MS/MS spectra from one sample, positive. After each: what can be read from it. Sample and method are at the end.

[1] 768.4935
89.060 999 C4H9O2+
133.086 560
103.039 391 C4H7O3+
87.044 274 C4H7O2+
177.112 138 C8H17O4+
131.070 67 C6H11O3+
147.065 56 C6H11O4+
161.044 43 C6H9O5+
447.345 38
191.091 33
Likely formula C34H70O17 ([M+NH4]+, ion C34H74NO17+). Class: Organooxygen compounds. A better scan would help confirm this. tR 3.3 min.

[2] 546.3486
89.060 999 C4H9O2+
133.086 464
87.044 413 C4H7O2+
115.075 330 C6H11O2+
73.029 163 C3H5O2+
177.112 93 C8H17O4+
103.039 91 C4H7O3+
131.070 68 C6H11O3+
113.060 47 C6H9O2+
145.050 46 C6H9O4+
447.348 44
506.270 42
59.050 35
175.096 33
[M+NH4]+ of C24H48O12; best candidate, uncertain: C=COCCOCCOCCOCCOCCOCCOCCOCCOCCOCCOCCO. tR 3.3 min.
Chance of each structure for C24H48O12 [M+NH4]+: 53% C=COCCOCCOCCOCCOCCOCCOCCOCCOCCOCCOCCO; 47% something else

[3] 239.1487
89.060 999 C4H9O2+ (piece *CCOCCO)
133.086 339
84.960 158
198.001 110
234.962 107
216.012 94
216.951 90
239.146 37 C10H23O6+ precursor
151.097 30
[M+H]+ of C10H22O6, probably pentaethylene glycol, OCCOCCOCCOCCOCCO. Class: Organooxygen compounds. tR 3.3 min.
Chance of each structure for C10H22O6 [M+H]+: 87% pentaethylene glycol, OCCOCCOCCOCCOCCO; 13% something else

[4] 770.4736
89.060 999 C4H9O2+
87.044 953 C4H7O2+
133.086 641
131.070 269 C6H11O3+
175.096 160 C8H15O4+
177.112 142 C8H17O4+
103.075 110 C5H11O2+
103.039 102 C4H7O3+
59.050 101 C3H7O+
447.347 52
113.060 44 C6H9O2+
219.122 38
134.089 35
147.101 34
90.063 34
107.070 30
Ion formula probably C33H72NO18+. tR 3.3 min.

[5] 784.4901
89.060 999 C4H9O2+ (piece *CCOCCO)
133.086 509
87.044 208 C4H7O2+
177.112 117 C8H17O4+ (piece *CCOCCOCCOCCO)
131.070 50 C6H11O3+
175.096 31
[M+NH4]+ of C34H70O18, probably HO-PEG17-OH, OCCOCCOCCOCCOCCOCCOCCOCCOCCOCCOCCOCCOCCOCCOCCOCCOCCO. Class: Organooxygen compounds. tR 3.3 min.
Chance of each structure for C34H70O18 [M+NH4]+: 87% HO-PEG17-OH, OCCOCCOCCOCCOCCOCCOCCOCCOCCOCCOCCOCCOCCOCCOCCOCCOCCO; 13% something else

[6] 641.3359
641.336 999 C27H54NaO15+ precursor
89.060 171 C4H9O2+
133.086 74
87.044 64 C4H7O2+
125.000 19
595.326 16
73.029 8 C3H5O2+
177.112 8 C8H17O4+
169.025 7
349.183 7 C14H30NaO8+
131.071 6
299.683 5
Ion formula probably C27H54NaO15+. This ion alone may not settle the call. tR 3.3 min.

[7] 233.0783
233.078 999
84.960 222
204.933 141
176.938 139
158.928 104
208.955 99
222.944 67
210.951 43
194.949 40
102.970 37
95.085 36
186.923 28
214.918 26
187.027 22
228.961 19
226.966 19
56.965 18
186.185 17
Reads as inorganic or metal-containing ion. tR 3.4 min.

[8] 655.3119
655.315 999 C37H43N4O7+ precursor
89.060 255
87.044 132 C4H7O2+
133.086 121
597.309 38
90.063 27
583.289 27
351.098 26 C19H15N2O5+
414.463 26
498.535 26
452.384 26
169.184 24
91.054 22 C7H7+
Ion formula probably C37H43N4O7+. This spectrum alone may not be enough to confirm it. tR 3.4 min.

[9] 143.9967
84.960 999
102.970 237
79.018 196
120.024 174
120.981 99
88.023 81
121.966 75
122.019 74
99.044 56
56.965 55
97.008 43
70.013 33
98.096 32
Reads as inorganic or metal-containing ion. tR 3.4 min.

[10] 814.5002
89.060 999 C4H9O2+
87.044 921 C4H7O2+
133.086 601
131.070 264 C6H11O3+
175.097 153 C8H15O4+
177.112 146 C8H17O4+
103.039 108 C4H7O3+
59.050 100 C3H7O+
103.075 95 C5H11O2+
113.060 49 C6H9O2+
447.348 43 C28H47O4+
219.123 39
147.102 36
90.063 31
73.065 31
Likely formula C35H72O19 ([M+NH4]+, ion C35H76NO19+). A better scan would help confirm this. tR 3.4 min.
Chance of each structure for C35H72O19 [M+NH4]+: 6% OCCOCCOCCOCCOCCOCCOCCOCCOCCOCCOCCOCCOCCOCCOCCOCCOCC(O)CO (in silico); 4% OCCOCCOCCOCCOCC(COCCOCCOCCO)(COCCOCCOCCOCCO)COCCOCCOCCOCCO; 90% something else

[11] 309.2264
59.050 999 C3H7O+
286.932 404
117.091 173 C6H13O2+
268.921 102
258.937 73
57.034 66 C3H5O+
185.117 62
93.070 46 C7H9+
304.943 32
Likely formula C15H32O6 ([M+H]+, ion C15H33O6+). Class: Organooxygen compounds. tR 3.4 min.
Chance of each structure for C15H32O6 [M+H]+: 26% PPG (5), CC(O)COC(C)COC(C)COC(C)COC(C)CO; 74% something else

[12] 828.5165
89.060 999 C4H9O2+ (piece *CCOCCO)
133.086 533
87.044 245 C4H7O2+
177.112 128 C8H17O4+ (piece *CCOCCOCCOCCO)
131.070 65 C6H11O3+
175.096 40
[M+NH4]+ of C36H74O19, probably OCCOCCOCCOCCOCCOCCOCCOCCOCCOCCOCCOCCOCCOCCOCCOCCOCCOCCO. Class: Organooxygen compounds. tR 3.4 min.
Chance of each structure for C36H74O19 [M+NH4]+: 70% OCCOCCOCCOCCOCCOCCOCCOCCOCCOCCOCCOCCOCCOCCOCCOCCOCCOCCO; 30% something else

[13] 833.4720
833.472 999 C36H74NaO19+ precursor
81.034 121 C5H5O+
89.060 106 C4H9O2+
83.049 45 C5H7O+
79.054 45 C6H7+
133.086 44
131.085 44 C10H11+
95.086 42 C7H11+
91.054 41 C7H7+
93.070 37 C7H9+
105.069 34 C8H9+
87.044 33 C4H7O2+
81.070 29 C6H9+
447.345 22
300.797 21
55.055 21 C4H7+
67.054 20 C5H7+
90.063 20
[M+Na]+ of C36H74O19; best candidate, uncertain: OCCOCCOCCOCCOCCOCCOCCOCCOCCOCCOCCOCCOCCOCCOCCOCCOCCOCCO. Class: Organooxygen compounds. This ion alone may not settle the call. tR 3.4 min.

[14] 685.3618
685.362 999 C29H58NaO16+ precursor
89.060 176 C4H9O2+
133.086 78
87.044 62 C4H7O2+
261.130 32 C10H22NaO6+
305.157 23 C12H26NaO7+
217.105 22 C8H18NaO5+
349.184 19 C14H30NaO8+
177.112 12 C8H17O4+
95.049 12 C6H7O+
393.214 10
639.352 9
81.034 8 C5H5O+
83.049 8 C5H7O+
99.044 8 C5H7O2+
73.029 8 C3H5O2+
117.069 7
131.070 7
Likely formula C29H58O16 ([M+Na]+, ion C29H58NaO16+). This ion alone may not settle the call. tR 3.4 min.

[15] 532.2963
73.029 999 C3H5O2+
89.060 370 C4H9O2+
133.086 251
87.044 96 C4H7O2+
205.107 60 C9H17O5+
177.112 59 C8H17O4+
117.055 46 C5H9O3+
101.060 31
Likely formula C22H42O13 ([M+NH4]+, ion C22H46NO13+). tR 3.4 min.
Chance of each structure for C22H42O13 [M+NH4]+: 18% O=C(O)CCOCCOCCOCCOCCOCCOCCOCCOCCOCCC(=O)O; 9% O=COCCOCCOCCOCCOCCOCCOCCOCCOCCOCCOC=O (in silico); 3% O=CC(=O)OCCOCCOCCOCCOCCOCCOCCOCCOCCOCCO (in silico); 70% something else

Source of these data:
Organism or sample type: Homo sapiens
MS platform: Q Exactive
Study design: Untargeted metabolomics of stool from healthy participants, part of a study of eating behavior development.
Clinical group: healthy
Material: stool
Extract: ethanol-water (9:1)
Method: C18 RP-UHPLC, Q Exactive, positive mode
Title: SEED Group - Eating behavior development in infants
